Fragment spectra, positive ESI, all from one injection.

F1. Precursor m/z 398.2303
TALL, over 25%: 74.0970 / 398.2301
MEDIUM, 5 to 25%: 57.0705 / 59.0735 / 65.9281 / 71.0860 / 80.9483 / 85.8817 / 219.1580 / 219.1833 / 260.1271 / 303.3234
Ion C22H33NNaO4+, likely [M+Na]+ of C22H33NO4; structure open. A better scan would help confirm this. tR 7.2 min.
Peak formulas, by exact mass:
- 398.2301: precursor
- 74.0970: C4H12N+
- 71.0860: C5H11+
- 57.0705: C4H9+

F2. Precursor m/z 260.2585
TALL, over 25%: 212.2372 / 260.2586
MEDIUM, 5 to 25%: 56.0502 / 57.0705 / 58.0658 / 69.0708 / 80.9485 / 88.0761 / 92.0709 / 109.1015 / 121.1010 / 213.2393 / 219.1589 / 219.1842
Ion formula C15H34NO2+; adduct and structure open. A better scan would help confirm this. tR 7.3 min.
Peak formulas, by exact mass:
- 260.2586: precursor
- 212.2372: C14H30N+ (loss of CH4O2)
- 121.1010: C9H13+
- 109.1015: C8H13+
- 92.0709: C3H10NO2+
- 88.0761: C4H10NO+
- 69.0708: C5H9+
- 58.0658: C3H8N+
- 57.0705: C4H9+
- 56.0502: C3H6N+

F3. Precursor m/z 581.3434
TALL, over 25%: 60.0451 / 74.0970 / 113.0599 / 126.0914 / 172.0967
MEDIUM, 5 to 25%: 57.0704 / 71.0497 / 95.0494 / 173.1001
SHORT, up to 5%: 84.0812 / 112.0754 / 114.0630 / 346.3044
Fragments with one fitting formula: 172.0967 C8H14NO3+, 126.0914 C7H12NO+, 113.0599 C6H9O2+, 95.0494 C6H7O+, 74.0970 C4H12N+. tR 7.3 min.

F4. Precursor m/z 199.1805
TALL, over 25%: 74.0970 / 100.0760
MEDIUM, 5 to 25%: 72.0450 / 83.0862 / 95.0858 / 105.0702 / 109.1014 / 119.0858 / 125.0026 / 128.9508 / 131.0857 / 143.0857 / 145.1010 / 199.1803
Ion C11H23N2O+, likely [M+H]+ of C11H22N2O; structure open. Likely class: Organic carbonic acids and derivatives. A better scan would help confirm this. tR 7.3 min.
Chance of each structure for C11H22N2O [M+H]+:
- 3-cyclohexyl-1,1-diethylurea, CCN(CC)C(=O)NC1CCCCC1 (41%)
- something else (59%)
Peak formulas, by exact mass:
- 199.1803: precursor
- 109.1014: C8H13+ (loss of C3H10N2O)
- 105.0702: C8H9+ (loss of C3H14N2O)
- 100.0760: C5H10NO+ (loss of C6H13N)
- 95.0858: C7H11+
- 83.0862: C6H11+
- 74.0970: C4H12N+
- 72.0450: C3H6NO+

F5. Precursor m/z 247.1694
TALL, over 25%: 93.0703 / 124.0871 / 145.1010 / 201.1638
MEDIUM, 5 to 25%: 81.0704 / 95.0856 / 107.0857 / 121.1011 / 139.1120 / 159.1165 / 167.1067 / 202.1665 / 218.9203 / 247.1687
Ion C16H23O2+, likely [M+H]+ of C16H22O2; structure open. tR 6.9 min.
Peak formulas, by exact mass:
- 247.1687: precursor
- 201.1638: C15H21+ (loss of CH2O2)
- 167.1067: C10H15O2+ (loss of C6H8)
- 159.1165: C12H15+ (loss of C4H8O2)
- 145.1010: C11H13+
- 139.1120: C9H15O+
- 121.1011: C9H13+
- 107.0857: C8H11+
- 95.0856: C7H11+
- 93.0703: C7H9+
- 81.0704: C6H9+

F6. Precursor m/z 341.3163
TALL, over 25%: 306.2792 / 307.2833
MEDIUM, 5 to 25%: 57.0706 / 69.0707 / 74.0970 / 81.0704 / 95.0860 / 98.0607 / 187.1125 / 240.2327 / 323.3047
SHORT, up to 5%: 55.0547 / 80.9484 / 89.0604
Tentatively the lipid FA 18:1;O amide of ethylenediamine (C20H40N2O2, [M+H]+). tR 6.7 min.
Peak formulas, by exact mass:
- 306.2792: C20H36NO+ (loss of H2O + NH3)
- 240.2327: C15H30NO+
- 98.0607: C5H8NO+
- 95.0860: C7H11+
- 81.0704: C6H9+
- 74.0970: C4H12N+
- 69.0707: C5H9+
- 57.0706: C4H9+
- 55.0547: C4H7+

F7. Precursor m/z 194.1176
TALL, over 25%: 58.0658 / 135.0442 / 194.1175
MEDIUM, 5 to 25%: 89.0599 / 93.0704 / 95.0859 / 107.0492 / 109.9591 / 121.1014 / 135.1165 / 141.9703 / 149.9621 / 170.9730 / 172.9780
Ion formula probably C11H16NO2+. tR 7.1 min.
Chance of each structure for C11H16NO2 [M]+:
- (3-carboxyphenyl)methyl-trimethylazanium, C[N+](C)(C)Cc1cccc(C(=O)O)c1 (47%)
- (4-carboxyphenyl)methyl-trimethylazanium, C[N+](C)(C)Cc1ccc(C(=O)O)cc1 (5%)
- something else (48%)
Peak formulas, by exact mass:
- 194.1175: precursor
- 135.1165: C10H15+ (loss of CHNO2)
- 135.0442: C8H7O2+ (loss of C3H9N)
- 121.1014: C9H13+ (loss of C2H3NO2)
- 107.0492: C7H7O+ (loss of C4H9NO)
- 95.0859: C7H11+ (loss of C4H5NO2)
- 93.0704: C7H9+
- 58.0658: C3H8N+

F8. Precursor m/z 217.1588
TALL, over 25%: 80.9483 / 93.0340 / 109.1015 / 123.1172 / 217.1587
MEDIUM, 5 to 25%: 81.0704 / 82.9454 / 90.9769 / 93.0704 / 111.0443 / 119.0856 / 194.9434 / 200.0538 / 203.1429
Ion formula probably C15H21O+. tR 7.2 min.
Peak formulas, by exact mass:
- 217.1587: precursor
- 203.1429: C14H19O+ (loss of CH2)
- 123.1172: C9H15+ (loss of C6H6O)
- 119.0856: C9H11+ (loss of C6H10O)
- 109.1015: C8H13+
- 93.0704: C7H9+
- 93.0340: C6H5O+
- 81.0704: C6H9+

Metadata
Source given for the study: environmental samples
Mass spectrometer: Q Exactive HF
Preparation in this study: Soil extracts analysed by LC-MS/MS on a Q Exactive HF in positive mode.
Study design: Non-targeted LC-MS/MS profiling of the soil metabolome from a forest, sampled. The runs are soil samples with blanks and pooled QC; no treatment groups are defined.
Run details: method: positive mode LC-MS/MS, Q Exactive HF; setting: forest; material: forest soil
Study: Tuebingen Forest Soil Meta-Metabolome
MassIVE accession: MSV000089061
